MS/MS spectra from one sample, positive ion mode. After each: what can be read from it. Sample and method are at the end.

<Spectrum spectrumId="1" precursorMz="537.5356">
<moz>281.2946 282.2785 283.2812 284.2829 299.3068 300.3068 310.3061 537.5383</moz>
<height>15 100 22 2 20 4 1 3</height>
<label>"C18H37N2+" "C18H36NO+" "" "" "C18H39N2O+" "" "" "C34H69N2O2+ precursor"</label>
</Spectrum>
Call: Tentatively N-[2-(hexadecanoylamino)ethyl]hexadecanamide, CCCCCCCCCCCCCCCC(=O)NCCNC(=O)CCCCCCCCCCCCCCC or a related isomer (C34H68N2O2, [M+H]+). Confidence 0.68. It comes off at 11.9 min.
Chance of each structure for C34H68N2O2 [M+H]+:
N-[2-(hexadecanoylamino)ethyl]hexadecanamide, CCCCCCCCCCCCCCCC(=O)NCCNC(=O)CCCCCCCCCCCCCCC, p=0.68
not listed, p=0.32

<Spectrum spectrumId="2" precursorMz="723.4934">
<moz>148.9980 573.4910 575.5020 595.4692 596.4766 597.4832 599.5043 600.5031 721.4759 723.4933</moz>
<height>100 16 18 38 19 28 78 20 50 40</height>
<label>"C2H7NaO4P+" "" "" "" "" "" "" "" "" "C39H73NaO8P+ precursor"</label>
</Spectrum>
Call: Tentatively CCCCCC=CCC=CCCCCCCCC(=O)OCC(COP(=O)(O)OCC)OC(=O)CCCCCCCCCCCCCCC or a related isomer (C39H73O8P, [M+Na]+). This ion alone may not settle the call. Confidence 0.51. It comes off at 11.6 min.

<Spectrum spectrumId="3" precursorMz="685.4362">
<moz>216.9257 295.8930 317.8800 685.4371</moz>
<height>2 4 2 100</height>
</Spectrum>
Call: Composition C42H63NaO4P+; not identified further. This ion alone may not settle the call. It comes off at 11.7 min.

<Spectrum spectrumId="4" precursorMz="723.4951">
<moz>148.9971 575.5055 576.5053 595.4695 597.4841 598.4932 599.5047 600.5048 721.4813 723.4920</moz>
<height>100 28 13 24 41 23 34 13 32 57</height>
<label>"C2H7NaO4P+" "C37H67O4+" "" "" "" "C37H67NaO4+•" "" "" "" "C39H73NaO8P+ precursor"</label>
</Spectrum>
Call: Ion C39H73NaO8P+, likely [M+Na]+ of C39H73O8P; structure open. This scan alone may not settle the call. Confidence 0.82. It comes off at 11.8 min.
Chance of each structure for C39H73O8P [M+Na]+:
1-palmitoyl-2-linoleoyl-glycero-3-phosphoethanol, CCCCCC=CCC=CCCCCCCCC(=O)OC(COC(=O)CCCCCCCCCCCCCCC)COP(=O)(O)OCC, p=0.14
CCCCCC=CCC=CCCCCCCCC(=O)OCC(COP(=O)(O)OCC)OC(=O)CCCCCCCCCCCCCCC, p=0.07
CCCCCC=CCC=CCCCCCCCC(=O)OC(COC(=O)C(C)CCCCCCCCCCCCC)COP(=O)(O)OCC, p=0.07
CCCCCCC=CCC=CCCCCCCCCCC(=O)OC(COC(=O)CCCCCCCCCCCC)COP(=O)(O)OCC, p=0.03
CCCCC=CCCCCCCCC(=O)OCC(COP(=O)(O)OCC)OC(=O)CCCCCCCCCC=CCCCCCCCC, p=0.03
not listed, p=0.66

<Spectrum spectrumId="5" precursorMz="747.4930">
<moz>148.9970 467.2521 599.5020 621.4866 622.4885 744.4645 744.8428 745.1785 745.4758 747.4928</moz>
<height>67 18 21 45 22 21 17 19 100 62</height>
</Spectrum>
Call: Composition C41H73NaO8P+; not identified further. It comes off at 13.1 min.

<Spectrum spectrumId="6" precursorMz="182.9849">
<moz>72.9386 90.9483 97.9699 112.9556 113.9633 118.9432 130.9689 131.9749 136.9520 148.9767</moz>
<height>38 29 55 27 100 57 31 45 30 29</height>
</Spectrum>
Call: Likely inorganic or metal-containing ion. Confidence 0.80. It comes off at 13.4 min.

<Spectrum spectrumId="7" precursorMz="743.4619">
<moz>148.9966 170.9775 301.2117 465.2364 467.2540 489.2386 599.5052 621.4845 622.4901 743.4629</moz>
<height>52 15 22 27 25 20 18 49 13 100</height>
<label>"C2H7NaO4P+" "" "" "C23H39NaO6P+" "" "" "C39H67O4+" "C39H66NaO4+" "" "C41H69NaO8P+ precursor"</label>
</Spectrum>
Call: Ion C41H69NaO8P+, likely [M+Na]+ of C41H69O8P; structure open. Class: Glycerophospholipids. This scan alone may not settle the call. Confidence 0.91. It comes off at 12.7 min.
Chance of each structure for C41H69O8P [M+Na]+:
CCC=CCC=CCC=CCCCCCCCC(=O)OCC(COP(=O)(O)OCC)OC(=O)CCCCCCCC=CCC=CCC=CCC, p=0.46
CCC=CCC=CCC=CCCCCCCCCCC(=O)OC(COC(=O)CCCCCC=CCC=CCC=CCC)COP(=O)(O)OCC, p=0.10
not listed, p=0.44

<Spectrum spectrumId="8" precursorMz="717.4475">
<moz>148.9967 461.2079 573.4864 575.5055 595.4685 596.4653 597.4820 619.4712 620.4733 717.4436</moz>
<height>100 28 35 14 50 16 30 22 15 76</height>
<label>"C2H7NaO4P+" "C23H35NaO6P+" "" "C37H67O4+" "C37H64NaO4+" "" "C37H66NaO4+" "C39H64NaO4+ loss of H3PO4" "" "C39H67NaO8P+ precursor"</label>
</Spectrum>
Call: Ion C39H67NaO8P+, likely [M+Na]+ of C39H67O8P; structure open. This scan alone may not settle the call. Confidence 0.81. It comes off at 13.1 min.
Chance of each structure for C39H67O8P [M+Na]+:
CCC=CCC=CCC=CCCCCCCCC(=O)OC(COC(=O)CCCCCCCC=CCC=CCCC)COP(=O)(O)OCC, p=0.14
not listed, p=0.86

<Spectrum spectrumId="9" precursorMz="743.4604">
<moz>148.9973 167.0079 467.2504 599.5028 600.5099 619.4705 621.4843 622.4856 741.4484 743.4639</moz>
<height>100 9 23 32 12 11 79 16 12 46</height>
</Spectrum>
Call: Tentative formulas, best first: C41H69NaO8P+ 0.30. It comes off at 11.5 min.

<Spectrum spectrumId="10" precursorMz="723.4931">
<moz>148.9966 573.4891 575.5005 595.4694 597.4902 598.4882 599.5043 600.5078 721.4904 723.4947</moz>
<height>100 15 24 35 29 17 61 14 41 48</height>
<label>"C2H7NaO4P+" "C37H65O4+" "" "" "" "" "" "" "" ""</label>
</Spectrum>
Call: Ion C39H73NaO8P+, likely [M+Na]+ of C39H73O8P; structure open. This scan alone may not settle the call. Confidence 0.84. It comes off at 11.7 min.
Chance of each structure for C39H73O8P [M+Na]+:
1-palmitoyl-2-linoleoyl-glycero-3-phosphoethanol, CCCCCC=CCC=CCCCCCCCC(=O)OC(COC(=O)CCCCCCCCCCCCCCC)COP(=O)(O)OCC, p=0.14
CCCCCC=CCC=CCCCCCCCC(=O)OCC(COP(=O)(O)OCC)OC(=O)CCCCCCCCCCCCCCC, p=0.07
CCCCCC=CCC=CCCCCCCCC(=O)OC(COC(=O)C(C)CCCCCCCCCCCCC)COP(=O)(O)OCC, p=0.07
CCCCCCC=CCC=CCCCCCCCCCC(=O)OC(COC(=O)CCCCCCCCCCCC)COP(=O)(O)OCC, p=0.03
CCCCC=CCCCCCCCC(=O)OCC(COP(=O)(O)OCC)OC(=O)CCCCCCCCCC=CCCCCCCCC, p=0.03
not listed, p=0.66

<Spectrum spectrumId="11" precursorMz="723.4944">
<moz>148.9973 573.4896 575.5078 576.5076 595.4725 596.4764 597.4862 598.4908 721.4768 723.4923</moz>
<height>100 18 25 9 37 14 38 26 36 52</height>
<label>"C2H7NaO4P+" "C37H65O4+" "" "" "" "" "" "C37H67NaO4+•" "" "C39H73NaO8P+ precursor"</label>
</Spectrum>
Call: Tentatively CCCCCC=CCC=CCCCCCCCC(=O)OCC(COP(=O)(O)OCC)OC(=O)CCCCCCCCCCCCCCC or a related isomer (C39H73O8P, [M+Na]+). Class: Glycerophospholipids. Confidence 0.52. It comes off at 12.9 min.
Chance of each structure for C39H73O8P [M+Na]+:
1-palmitoyl-2-linoleoyl-glycero-3-phosphoethanol, CCCCCC=CCC=CCCCCCCCC(=O)OC(COC(=O)CCCCCCCCCCCCCCC)COP(=O)(O)OCC, p=0.30
CCCCCC=CCC=CCCCCCCCC(=O)OCC(COP(=O)(O)OCC)OC(=O)CCCCCCCCCCCCCCC, p=0.20
CCCCCC=CCC=CCCCCCCCC(=O)OC(COC(=O)C(C)CCCCCCCCCCCCC)COP(=O)(O)OCC, p=0.04
not listed, p=0.46

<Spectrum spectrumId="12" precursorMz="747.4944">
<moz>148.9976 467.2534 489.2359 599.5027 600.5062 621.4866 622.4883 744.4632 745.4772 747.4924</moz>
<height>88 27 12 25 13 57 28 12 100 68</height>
<label>"C2H7NaO4P+" "" "C25H39NaO6P+" "" "" "" "" "" "" "C41H73NaO8P+ precursor"</label>
</Spectrum>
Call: Composition C41H73NaO8P+; not identified further. Confidence 0.95. It comes off at 12.0 min.

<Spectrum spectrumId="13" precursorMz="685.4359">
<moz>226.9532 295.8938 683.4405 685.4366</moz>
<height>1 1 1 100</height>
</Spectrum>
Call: Composition C42H63NaO4P+; not identified further. This ion alone may not settle the call. It comes off at 11.7 min.

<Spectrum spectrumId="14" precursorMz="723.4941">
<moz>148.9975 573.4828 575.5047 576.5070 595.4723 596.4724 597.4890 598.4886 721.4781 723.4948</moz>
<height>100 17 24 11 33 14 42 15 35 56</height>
<label>"C2H7NaO4P+" "C35H66NaO4+" "C37H67O4+" "" "" "" "" "" "" "C39H73NaO8P+ precursor"</label>
</Spectrum>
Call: Tentatively CCCCCC=CCC=CCCCCCCCC(=O)OCC(COP(=O)(O)OCC)OC(=O)CCCCCCCCCCCCCCC or a related isomer (C39H73O8P, [M+Na]+). Confidence 0.53. It comes off at 12.4 min.
Chance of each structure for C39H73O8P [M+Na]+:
1-palmitoyl-2-linoleoyl-glycero-3-phosphoethanol, CCCCCC=CCC=CCCCCCCCC(=O)OC(COC(=O)CCCCCCCCCCCCCCC)COP(=O)(O)OCC, p=0.30
CCCCCC=CCC=CCCCCCCCC(=O)OCC(COP(=O)(O)OCC)OC(=O)CCCCCCCCCCCCCCC, p=0.20
CCCCCC=CCC=CCCCCCCCC(=O)OC(COC(=O)C(C)CCCCCCCCCCCCC)COP(=O)(O)OCC, p=0.04
not listed, p=0.46

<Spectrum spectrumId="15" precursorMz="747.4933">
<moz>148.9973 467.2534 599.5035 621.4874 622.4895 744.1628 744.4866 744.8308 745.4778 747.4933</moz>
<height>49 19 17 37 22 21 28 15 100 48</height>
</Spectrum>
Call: Composition C41H73NaO8P+; not identified further. It comes off at 12.6 min.

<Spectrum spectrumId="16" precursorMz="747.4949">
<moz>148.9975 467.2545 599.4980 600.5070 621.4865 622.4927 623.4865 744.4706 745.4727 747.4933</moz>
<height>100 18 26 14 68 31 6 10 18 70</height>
<label>"C2H7NaO4P+" "" "C37H68NaO4+" "" "" "" "" "" "" "C41H73NaO8P+ precursor"</label>
</Spectrum>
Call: Tentatively CCCCCC=CCC=CCCCCCCCC(=O)OCC(COP(=O)(O)OCC)OC(=O)CCCCCCCC=CCC=CCCCCC or a related isomer (C41H73O8P, [M+Na]+). Class: Glycerophospholipids. Confidence 0.52. It comes off at 11.5 min.
Chance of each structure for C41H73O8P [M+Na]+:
CCCCCC=CCC=CCCCCCCCC(=O)OCC(COP(=O)(O)OCC)OC(=O)CCCCCCCC=CCC=CCCCCC, p=0.52
CCCC=CCC=CCCCCCCCC(=O)OCC(COP(=O)(O)OCC)OC(=O)CCCCCCCCCC=CCC=CCCCCC, p=0.07
CCCCC=CCC=CCCCCCCCC(=O)OCC(COP(=O)(O)OCC)OC(=O)CCCCCCCC=CCC=CCCCCCC, p=0.03
not listed, p=0.38

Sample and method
Source given for the study: food metagenome
Mass spectrometer: maXis
Material: food and beverage
Extract: ethanol
Method: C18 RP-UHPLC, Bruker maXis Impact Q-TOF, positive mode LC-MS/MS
Data set: Global Foodomics dataset 3500
MassIVE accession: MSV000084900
